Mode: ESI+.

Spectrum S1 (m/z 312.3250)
above 33% of base peak: m/z 256.2630 [C16H34NO+ (C4H8 lost)],312.3255 [C20H42NO+ precursor]
below 8%: m/z 90.9769,277.2160,295.2259
Result: Ion C20H42NO+, likely [M+H]+ of C20H41NO; structure open. It comes off at 4.7 min. CE 25.

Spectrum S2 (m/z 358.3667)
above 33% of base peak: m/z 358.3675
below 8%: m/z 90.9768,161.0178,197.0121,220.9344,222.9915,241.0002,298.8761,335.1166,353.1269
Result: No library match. Formula: undetermined. The spectrum may be mixed. It comes off at 4.7 min. CE 25.

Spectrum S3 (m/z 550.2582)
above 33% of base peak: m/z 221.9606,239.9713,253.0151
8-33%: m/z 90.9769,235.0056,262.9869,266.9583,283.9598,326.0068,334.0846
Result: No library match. Formula: undetermined. It comes off at 4.7 min. CE 25.

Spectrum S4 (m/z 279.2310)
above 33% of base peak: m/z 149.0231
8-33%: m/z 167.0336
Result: Ion formula C18H31O2+; adduct and structure open. A better scan would help confirm this. Much of the strong signal is not assigned to this ion. The spectrum may be mixed. It comes off at 4.7 min. CE 25.

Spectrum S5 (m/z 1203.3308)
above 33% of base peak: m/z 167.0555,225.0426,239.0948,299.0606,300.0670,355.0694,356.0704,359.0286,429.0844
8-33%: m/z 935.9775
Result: Likely siloxane background ion. It comes off at 4.7 min. CE 25.

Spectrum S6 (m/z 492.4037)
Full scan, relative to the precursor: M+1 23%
above 33% of base peak: m/z 102.1279 [C6H16N+]
below 8%: m/z 288.9218
Result: Best ion formula, uncertain: C30H54NO4+. It comes off at 4.7 min. CE 25.

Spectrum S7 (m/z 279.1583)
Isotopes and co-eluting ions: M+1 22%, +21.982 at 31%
above 33% of base peak: m/z 149.0230 [C8H5O3+]
8-33%: m/z 167.0336 [C8H7O4+]
Result: Ion C16H23O4+, likely [M+H]+ of C16H22O4; structure open. Class: Benzene and substituted derivatives. It comes off at 4.7 min. CE 25.
Possible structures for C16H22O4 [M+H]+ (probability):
Diisobutyl phthalate, CC(C)COC(=O)c1ccccc1C(=O)OCC(C)C 0.34
Octyl hydrogen phthalate, CCCCCCCCOC(=O)c1ccccc1C(=O)O 0.05
Dibutyl phthalate, CCCCOC(=O)c1ccccc1C(=O)OCCCC 0.05
not listed 0.56

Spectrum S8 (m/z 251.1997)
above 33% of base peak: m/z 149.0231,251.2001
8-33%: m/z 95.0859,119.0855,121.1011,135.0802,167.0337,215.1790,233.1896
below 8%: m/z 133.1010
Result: Ion formula C16H27O2+; adduct and structure open. It comes off at 4.7 min. CE 25.

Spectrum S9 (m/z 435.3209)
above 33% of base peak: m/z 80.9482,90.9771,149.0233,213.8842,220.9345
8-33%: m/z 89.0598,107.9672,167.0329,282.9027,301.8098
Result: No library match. Formula: undetermined. By mass alone: 89.0598 C4H9O2+. Possible markers: 89.0598 (polyethylene glycol unit). It comes off at 4.7 min. CE 25.

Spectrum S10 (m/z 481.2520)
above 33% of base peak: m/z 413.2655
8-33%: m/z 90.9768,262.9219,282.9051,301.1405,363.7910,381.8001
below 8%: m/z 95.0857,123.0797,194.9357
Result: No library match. Candidate ion formulas, none certain: C20H43NaO9P+, score 0.44. By mass alone: 95.0857 C7H11+. It comes off at 4.8 min. CE 25.

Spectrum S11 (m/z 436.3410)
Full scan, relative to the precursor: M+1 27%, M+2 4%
above 33% of base peak: m/z 149.0231 [C8H5O3+]
8-33%: m/z 167.0336 [C8H7O4+]
below 8%: m/z 113.1323 [C8H17+]
Result: Ion C26H46NO4+, likely [M+NH4]+ of C26H42O4; structure open. Class: Benzene and substituted derivatives. It comes off at 4.8 min. CE 25.
Possible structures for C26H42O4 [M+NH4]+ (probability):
Dinonyl phthalate, CCCCCCCCCOC(=O)c1ccccc1C(=O)OCCCCCCCCC 0.10
dinonan-2-yl benzene-1,3-dicarboxylate, CCCCCCCC(C)OC(=O)c1cccc(C(=O)OC(C)CCCCCCC)c1 0.03
Di(2,6-dimethyl-4-heptyl) phthalate, CC(C)CC(CC(C)C)OC(=O)c1ccccc1C(=O)OC(CC(C)C)CC(C)C 0.03
not listed 0.84

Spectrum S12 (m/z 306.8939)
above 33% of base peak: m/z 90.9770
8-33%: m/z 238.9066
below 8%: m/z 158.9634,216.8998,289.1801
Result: Likely inorganic or metal-containing ion. It comes off at 4.8 min. CE 25.

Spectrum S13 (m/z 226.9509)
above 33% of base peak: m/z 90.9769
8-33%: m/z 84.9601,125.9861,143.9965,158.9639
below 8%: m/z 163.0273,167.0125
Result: Likely inorganic or metal-containing ion. It comes off at 4.8 min. CE 25.

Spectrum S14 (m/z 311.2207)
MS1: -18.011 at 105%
above 33% of base peak: m/z 81.0703 [C6H9+],90.9770,95.0858 [C7H11+],97.1014 [C7H13+],109.1016 [C8H13+],121.1010 [C9H13+],214.0088,265.9148,275.1997,293.2114 [C18H29O3+ (H2O lost)]
Result: Best ion formula, uncertain: C18H31O4+. It comes off at 4.8 min. CE 25.

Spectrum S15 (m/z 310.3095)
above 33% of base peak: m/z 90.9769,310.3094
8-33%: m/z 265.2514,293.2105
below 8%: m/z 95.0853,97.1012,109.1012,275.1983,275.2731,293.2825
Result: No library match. Formula: undetermined. Precursor loses H2O + NH3 to 275.2731, C2H7N to 265.2514. By mass alone: 109.1012 C8H13+, 97.1012 C7H13+, 95.0853 C7H11+. It comes off at 4.8 min. CE 25.

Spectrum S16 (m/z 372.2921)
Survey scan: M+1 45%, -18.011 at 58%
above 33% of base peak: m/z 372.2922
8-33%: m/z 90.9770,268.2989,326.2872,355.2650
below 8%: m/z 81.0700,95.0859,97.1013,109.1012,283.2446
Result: Ion C21H42NO2S+, likely [M+H]+ of C21H41NO2S; structure open. It comes off at 4.8 min. CE 25.

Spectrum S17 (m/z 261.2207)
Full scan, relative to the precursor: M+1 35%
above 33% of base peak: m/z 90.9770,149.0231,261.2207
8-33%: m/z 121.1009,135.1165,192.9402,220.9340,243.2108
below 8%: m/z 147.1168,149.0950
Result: Best ion formula, uncertain: C18H29O+. This spectrum alone may not be enough to confirm it. Much of the strong signal is not assigned to this ion. It comes off at 4.8 min. CE 25.

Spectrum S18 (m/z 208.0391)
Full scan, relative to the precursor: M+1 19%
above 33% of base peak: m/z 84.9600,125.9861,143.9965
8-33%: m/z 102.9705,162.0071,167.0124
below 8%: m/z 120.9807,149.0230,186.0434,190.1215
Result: Reads as calcium adduct ion (CaC7H10N3O2+). It comes off at 4.8 min. CE 25.

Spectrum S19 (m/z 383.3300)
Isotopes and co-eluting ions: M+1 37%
above 33% of base peak: m/z 383.3297 [C27H43O+ precursor]
below 8%: m/z 80.9482,81.0703 [C6H9+],90.9771,95.0857 [C7H11+],109.1011 [C8H13+],216.1163,246.9436,314.8471,365.3192
Result: Best ion formula, uncertain: C27H43O+. This spectrum alone may not be enough to confirm it. It comes off at 4.9 min. CE 25.
Possible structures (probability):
3,5-cholestadien-7-one, CC(C)CCCC(C)C1CCC2C3C(=O)C=C4C=CCCC4(C)C3CCC12C as [M+H]+ 0.37
CC(C)CCCC(C)C1CCC2C3=CC=C4CC(=O)CCC4(C)C3CCC21C as [M+H]+ 0.09
7-Oxocholesterol, CC(C)CCCC(C)C1CCC2C3C(=O)C=C4CC(O)CCC4(C)C3CCC12C as [M+H-H2O]+ 0.03
CC(C)CCCC(C)C1CCC2C3C(C=O)=C4C=CCCC4(C)C3CCC12C as [M+H]+ 0.03
not listed 0.48

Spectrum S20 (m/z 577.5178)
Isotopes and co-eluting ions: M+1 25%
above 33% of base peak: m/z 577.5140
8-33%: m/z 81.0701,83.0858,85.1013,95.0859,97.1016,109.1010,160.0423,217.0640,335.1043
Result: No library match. Formula: undetermined. By mass alone: 109.1010 C8H13+, 97.1016 C7H13+, 95.0859 C7H11+, 85.1013 C6H13+, 83.0858 C6H11+, 81.0701 C6H9+. It comes off at 4.9 min. CE 25.

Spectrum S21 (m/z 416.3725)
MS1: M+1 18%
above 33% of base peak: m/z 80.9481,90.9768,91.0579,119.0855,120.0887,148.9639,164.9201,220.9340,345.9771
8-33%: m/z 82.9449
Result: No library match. Formula: undetermined. By mass alone: 119.0855 C9H11+. It comes off at 4.9 min. CE 25.

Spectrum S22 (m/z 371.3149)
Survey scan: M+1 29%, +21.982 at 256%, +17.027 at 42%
above 33% of base peak: m/z 90.9769,111.0442 [C6H7O2+],129.0544 [C6H9O3+],147.0649 [C6H11O4+]
8-33%: m/z 89.0600,101.0600 [C5H9O2+],133.0860,220.9341,285.0092,355.0696
Result: Best ion formula, uncertain: C22H43O4+. A better scan would help confirm this. It comes off at 4.9 min. CE 25.

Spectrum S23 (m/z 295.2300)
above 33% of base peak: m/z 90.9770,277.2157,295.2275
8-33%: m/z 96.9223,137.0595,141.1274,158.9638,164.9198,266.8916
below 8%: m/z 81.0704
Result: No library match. Formula: undetermined. By mass alone: 81.0704 C6H9+. It comes off at 4.9 min. CE 25.

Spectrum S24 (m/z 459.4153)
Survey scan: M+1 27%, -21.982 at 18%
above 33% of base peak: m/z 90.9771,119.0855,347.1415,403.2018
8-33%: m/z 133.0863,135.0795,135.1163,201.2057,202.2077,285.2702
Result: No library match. Formula: undetermined. By mass alone: 133.0863 C6H13O3+, 119.0855 C9H11+. Possible markers: 133.0863 (polyethylene glycol unit). It comes off at 4.9 min. CE 25.

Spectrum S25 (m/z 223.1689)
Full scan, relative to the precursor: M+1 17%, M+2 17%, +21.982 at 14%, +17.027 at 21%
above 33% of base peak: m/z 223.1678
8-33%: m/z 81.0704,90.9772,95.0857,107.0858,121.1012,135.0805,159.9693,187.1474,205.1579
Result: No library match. Candidate ion formulas, none certain: C14H23O2+, score 0.91. Assuming C14H23O2+: main product ions: 205.1579 C14H21O+, 187.1474 C14H19+, 135.0805 C9H11O+, 121.1012 C9H13+, 107.0858 C8H11+, 95.0857 C7H11+, 81.0704 C6H9+. Precursor loses H2O to 205.1579, 2 H2O to 187.1474. It comes off at 5.0 min. CE 25.

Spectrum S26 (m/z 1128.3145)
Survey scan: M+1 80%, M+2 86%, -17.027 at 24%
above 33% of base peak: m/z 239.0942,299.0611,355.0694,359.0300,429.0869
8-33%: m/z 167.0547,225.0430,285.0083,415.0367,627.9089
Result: Likely siloxane background ion. It comes off at 5.0 min. CE 25.

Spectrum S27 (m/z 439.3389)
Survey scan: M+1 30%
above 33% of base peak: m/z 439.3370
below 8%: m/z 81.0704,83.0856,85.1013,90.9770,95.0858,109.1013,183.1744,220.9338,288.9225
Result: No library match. Formula: undetermined. By mass alone: 109.1013 C8H13+, 95.0858 C7H11+, 85.1013 C6H13+, 83.0856 C6H11+, 81.0704 C6H9+. It comes off at 5.0 min. CE 25.

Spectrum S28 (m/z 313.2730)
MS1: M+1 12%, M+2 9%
above 33% of base peak: m/z 313.2733 [C19H37O3+ precursor]
8-33%: m/z 81.0702 [C6H9+],85.1015 [C6H13+],95.0858 [C7H11+],109.1012 [C8H13+],271.2259
below 8%: m/z 83.0860 [C6H11+],90.9769,248.9000,266.9113
Result: A weak lead: MG 16:0, C19H38O4, [M+H-H2O]+. It comes off at 5.0 min. CE 25.

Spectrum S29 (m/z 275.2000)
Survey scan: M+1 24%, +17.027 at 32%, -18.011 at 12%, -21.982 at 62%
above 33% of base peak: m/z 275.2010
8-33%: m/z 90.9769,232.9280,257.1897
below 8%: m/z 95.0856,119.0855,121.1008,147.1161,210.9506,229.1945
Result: Ion formula C18H27O2+; adduct and structure open. It comes off at 5.0 min. CE 25.

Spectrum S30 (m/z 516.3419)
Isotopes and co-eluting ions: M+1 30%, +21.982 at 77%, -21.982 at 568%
above 33% of base peak: m/z 473.2996 [C23H47NaO6P+ (C2H5N lost)]
8-33%: m/z 176.9920 [C3H7NaO5P+],516.3419 [C25H52NNaO6P+ precursor]
Result: Probably LPE O-20:1, C25H52NO6P, as [M+Na]+. It comes off at 5.0 min. CE 25.

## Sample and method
Organism: Homo sapiens
Instrument: ABI Sciex 6600 TripleTOF
Genotype: circLARP2 knockout
Material: Cultured cells
Strain: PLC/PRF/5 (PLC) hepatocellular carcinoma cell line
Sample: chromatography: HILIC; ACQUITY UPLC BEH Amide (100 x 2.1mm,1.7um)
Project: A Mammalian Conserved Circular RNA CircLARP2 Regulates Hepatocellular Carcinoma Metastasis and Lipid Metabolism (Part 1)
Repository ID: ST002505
